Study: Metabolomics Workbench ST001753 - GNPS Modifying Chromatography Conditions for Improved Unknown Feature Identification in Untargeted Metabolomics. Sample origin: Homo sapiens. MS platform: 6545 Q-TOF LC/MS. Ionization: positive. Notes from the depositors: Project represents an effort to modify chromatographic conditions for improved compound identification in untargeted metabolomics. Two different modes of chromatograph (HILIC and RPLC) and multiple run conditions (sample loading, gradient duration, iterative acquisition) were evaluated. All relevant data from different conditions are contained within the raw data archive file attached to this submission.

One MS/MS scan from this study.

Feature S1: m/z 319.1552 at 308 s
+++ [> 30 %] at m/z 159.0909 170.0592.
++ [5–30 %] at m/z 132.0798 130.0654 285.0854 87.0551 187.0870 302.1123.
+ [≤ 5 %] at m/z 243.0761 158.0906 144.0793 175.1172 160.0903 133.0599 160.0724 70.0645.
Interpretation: Best ion formula, uncertain: C19H19N4O+. (p = 0.63).
Peak assignments: 87.0551 = C3H7N2O+ | 130.0654 = C9H8N+ (loss of C10H11N3O) | 132.0798 = C9H10N+ (loss of C10H9N3O) | 159.0909 = C10H11N2+ (loss of C9H8N2O) | 170.0592 = C11H8NO+ (loss of C8H11N3) | 187.0870 = C11H11N2O+ (loss of C8H8N2)
Structure candidates for C19H18N4O [M+H]+, most likely first: 2-amino-3-(1H-indol-3-yl)-N-(1H-indol-5-yl)propanamide, NC(Cc1c[nH]c2ccccc12)C(=O)Nc1ccc2[nH]ccc2c1 0.14 | something else 0.86
